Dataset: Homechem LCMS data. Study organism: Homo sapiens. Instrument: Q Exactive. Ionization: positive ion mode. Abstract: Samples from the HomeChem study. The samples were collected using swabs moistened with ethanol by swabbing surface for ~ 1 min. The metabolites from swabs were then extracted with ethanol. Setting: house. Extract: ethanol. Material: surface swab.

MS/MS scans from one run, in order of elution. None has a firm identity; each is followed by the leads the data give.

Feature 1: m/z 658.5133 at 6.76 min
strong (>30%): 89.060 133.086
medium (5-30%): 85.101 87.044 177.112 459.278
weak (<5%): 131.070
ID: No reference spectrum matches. Formula: undetermined. Small ions: 133.086 C6H13O3+, 89.060 C4H9O2+, 87.044 C4H7O2+, 85.101 C6H13+. Commonly read as 133.086 (polyethylene glycol unit), 89.060 (polyethylene glycol unit), though other structures fit.

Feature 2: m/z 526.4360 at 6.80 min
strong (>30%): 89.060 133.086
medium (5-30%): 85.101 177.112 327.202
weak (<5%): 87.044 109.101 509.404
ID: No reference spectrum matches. Formula: undetermined. Small ions: 133.086 C6H13O3+, 89.060 C4H9O2+, 85.101 C6H13+. Commonly read as 133.086 (polyethylene glycol unit), 89.060 (polyethylene glycol unit), though other structures fit.

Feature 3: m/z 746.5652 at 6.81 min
strong (>30%): 89.060 [C4H9O2+] 133.086 [C6H13O3+]
medium (5-30%): 85.101 [C6H13+] 87.044 [C4H7O2+] 117.091 [C6H13O2+] 177.113 [C8H17O4+]
weak (<5%): 83.086 271.263 [C17H35O2+] 746.561 [C37H80NO13+ (precursor)]
ID: Tentatively CCCCCCCCCCCCCOCCOCCOCCOCCOCCOCCOCCOCCOCCOCCOCCOCCO or a related isomer (C37H76O13, [M+NH4]+).
Possible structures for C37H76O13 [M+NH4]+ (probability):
- CCCCCCCCCCCCCOCCOCCOCCOCCOCCOCCOCCOCCOCCOCCOCCOCCO, p=0.37
- CC(C)CCCCCCCCCCOCCOCCOCCOCCOCCOCCOCCOCCOCCOCCOCCOCCO, p=0.04
- none of these, p=0.59

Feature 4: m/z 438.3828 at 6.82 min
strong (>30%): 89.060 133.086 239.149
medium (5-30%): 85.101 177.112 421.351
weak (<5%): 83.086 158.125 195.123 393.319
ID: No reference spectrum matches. Formula: undetermined. Small ions: 133.086 C6H13O3+, 89.060 C4H9O2+, 85.101 C6H13+. Commonly read as 133.086 (polyethylene glycol unit), 89.060 (polyethylene glycol unit), though other structures fit.

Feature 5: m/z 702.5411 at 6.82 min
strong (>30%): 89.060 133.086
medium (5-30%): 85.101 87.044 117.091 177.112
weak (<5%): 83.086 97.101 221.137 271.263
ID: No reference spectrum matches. Formula: undetermined. Small ions: 133.086 C6H13O3+, 117.091 C6H13O2+, 89.060 C4H9O2+, 87.044 C4H7O2+, 85.101 C6H13+. Commonly read as 133.086 (polyethylene glycol unit), 89.060 (polyethylene glycol unit), though other structures fit.

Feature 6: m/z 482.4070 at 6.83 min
strong (>30%): 89.060 133.086
medium (5-30%): 85.101 [C6H13+] 177.112 283.175 [C12H27O7+] 465.379 [C25H53O7+ (NH3 lost)]
ID: C25H56NO7+; most likely C25H52O7 as [M+NH4]+. No structure assigned. Likely class: Organooxygen compounds.
Possible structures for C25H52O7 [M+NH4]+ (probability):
- CCCCCCCCCCCCCOCCOCCOCCOCCOCCOCCO, p=0.27
- CCCCCCCCCCCC(C)OCCOCCOCCOCCOCCOCCO (in silico), p=0.08
- none of these, p=0.65

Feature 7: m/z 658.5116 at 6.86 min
strong (>30%): 89.060 [C4H9O2+] 133.086 [C6H13O3+]
medium (5-30%): 85.101 [C6H13+] 87.044 [C4H7O2+] 117.091 [C6H13O2+] 177.112 [C8H17O4+]
weak (<5%): 97.101 271.264 641.486 [C33H69O11+ (NH3 lost)]
ID: Tentatively C13-Alcohol-10-ethoxylate, CCCCCCCCCCCCCOCCOCCOCCOCCOCCOCCOCCOCCOCCOCCO or a related isomer (C33H68O11, [M+NH4]+). Likely class: Organooxygen compounds.
Possible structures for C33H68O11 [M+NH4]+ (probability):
- C13-Alcohol-10-ethoxylate, CCCCCCCCCCCCCOCCOCCOCCOCCOCCOCCOCCOCCOCCOCCO, p=0.41
- CC(C)CCCCCCCCCCOCCOCCOCCOCCOCCOCCOCCOCCOCCOCCO, p=0.05
- none of these, p=0.54

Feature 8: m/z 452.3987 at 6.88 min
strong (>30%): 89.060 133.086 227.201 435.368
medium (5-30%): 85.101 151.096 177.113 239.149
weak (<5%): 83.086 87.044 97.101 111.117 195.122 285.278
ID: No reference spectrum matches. Formula: undetermined. Small ions: 133.086 C6H13O3+, 89.060 C4H9O2+, 85.101 C6H13+. Commonly read as 133.086 (polyethylene glycol unit), 89.060 (polyethylene glycol unit), though other structures fit.

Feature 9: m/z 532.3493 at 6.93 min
strong (>30%): 89.060 [C4H9O2+] 133.086 [C6H13O3+] 435.368 [C24H51O6+ (H3NO3S lost)]
medium (5-30%): 85.102 [C6H13+] 166.013 231.094 231.887 239.150 [C10H23O6+] 266.761 351.651 375.174 527.740
ID: C24H54NO9S+; most likely C24H50O9S as [M+NH4]+. No structure assigned. A better scan would help confirm this.
Possible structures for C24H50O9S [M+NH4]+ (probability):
- CCCCCCCCCCCCCCOCCOCCOCCOCCOCCOS(=O)(=O)O, p=0.41
- none of these, p=0.59

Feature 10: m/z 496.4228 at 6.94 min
strong (>30%): 89.060 133.086
medium (5-30%): 85.101 [C6H13+] 177.113 283.175 [C12H27O7+] 479.395 [C26H55O7+ (NH3 lost)]
weak (<5%): 83.086 [C6H11+] 87.044 [C4H7O2+] 97.101 [C7H13+] 285.279
ID: Tentatively 3,6,9,12,15,18-Hexaoxadotriacontan-1-ol, CCCCCCCCCCCCCCOCCOCCOCCOCCOCCOCCO or a related isomer (C26H54O7, [M+NH4]+). Likely class: Organooxygen compounds.
Possible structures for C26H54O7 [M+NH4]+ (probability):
- 3,6,9,12,15,18-Hexaoxadotriacontan-1-ol, CCCCCCCCCCCCCCOCCOCCOCCOCCOCCOCCO, p=0.59
- none of these, p=0.41

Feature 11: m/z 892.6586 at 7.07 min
strong (>30%): 89.060 [C4H9O2+] 133.086 [C6H13O3+]
medium (5-30%): 85.101 [C6H13+] 87.044 [C4H7O2+] 117.091 [C6H13O2+] 597.945 887.735
ID: Tentatively CCCCCCCCCCCCCCOCCOCCOCCOCCOCCOCCOCCOCCOCCOCCOCCOCCOCCOCCOCCO or a related isomer (C44H90O16, [M+NH4]+).
Possible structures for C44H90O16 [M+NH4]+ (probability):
- CCCCCCCCCCCCCCOCCOCCOCCOCCOCCOCCOCCOCCOCCOCCOCCOCCOCCOCCOCCO, p=0.33
- none of these, p=0.67

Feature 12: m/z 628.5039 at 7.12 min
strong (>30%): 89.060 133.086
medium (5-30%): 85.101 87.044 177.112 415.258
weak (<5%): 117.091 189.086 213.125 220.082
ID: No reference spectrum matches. Formula: undetermined. Small ions: 133.086 C6H13O3+, 89.060 C4H9O2+, 87.044 C4H7O2+, 85.101 C6H13+. Commonly read as 133.086 (polyethylene glycol unit), 89.060 (polyethylene glycol unit), though other structures fit.

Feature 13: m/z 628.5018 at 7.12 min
strong (>30%): 89.060 [C4H9O2+] 133.086 [C6H13O3+]
medium (5-30%): 85.101 [C6H13+] 177.112 [C8H17O4+] 408.785 415.254 [C18H39O10+] 448.471 616.691
weak (<5%): 106.860 129.015 218.223
ID: Tentatively CCCCCCCCCCCCCCOCCOCCOCCOCCOCCOCCOCCOCCOCCO or a related isomer (C32H66O10, [M+NH4]+). Likely class: Organooxygen compounds.
Possible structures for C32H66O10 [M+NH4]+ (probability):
- CCCCCCCCCCCCCCOCCOCCOCCOCCOCCOCCOCCOCCOCCO, p=0.64
- none of these, p=0.36

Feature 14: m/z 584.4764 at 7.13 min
strong (>30%): 89.060 [C4H9O2+] 133.086 [C6H13O3+]
medium (5-30%): 85.101 [C6H13+] 117.091 [C6H13O2+] 177.112 [C8H17O4+] 371.227 [C16H35O9+]
weak (<5%): 87.044 104.047 232.067
ID: Tentatively CCCCCCCCCCCCCCOCCOCCOCCOCCOCCOCCOCCOCCO or a related isomer (C30H62O9, [M+NH4]+). Likely class: Organooxygen compounds.
Possible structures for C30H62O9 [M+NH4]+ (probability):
- CCCCCCCCCCCCCCOCCOCCOCCOCCOCCOCCOCCOCCO, p=0.64
- none of these, p=0.36

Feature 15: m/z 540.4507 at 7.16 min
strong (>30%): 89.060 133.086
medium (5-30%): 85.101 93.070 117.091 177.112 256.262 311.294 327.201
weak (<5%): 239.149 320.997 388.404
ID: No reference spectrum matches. Formula: undetermined. Small ions: 133.086 C6H13O3+, 117.091 C6H13O2+, 93.070 C7H9+, 89.060 C4H9O2+, 85.101 C6H13+. Commonly read as 133.086 (polyethylene glycol unit), 89.060 (polyethylene glycol unit), though other structures fit.

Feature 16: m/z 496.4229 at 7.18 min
strong (>30%): 89.060 133.086
medium (5-30%): 85.101 [C6H13+] 177.113 283.176 [C12H27O7+]
weak (<5%): 102.054 237.298 376.089
ID: C26H58NO7+; most likely C26H54O7 as [M+NH4]+. No structure assigned. Likely class: Organooxygen compounds.
Possible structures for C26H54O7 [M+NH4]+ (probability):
- 3,6,9,12,15,18-Hexaoxadotriacontan-1-ol, CCCCCCCCCCCCCCOCCOCCOCCOCCOCCOCCO, p=0.30
- CCCCCCCCCCCCC(C)OCCOCCOCCOCCOCCOCCO (in silico), p=0.07
- none of these, p=0.63
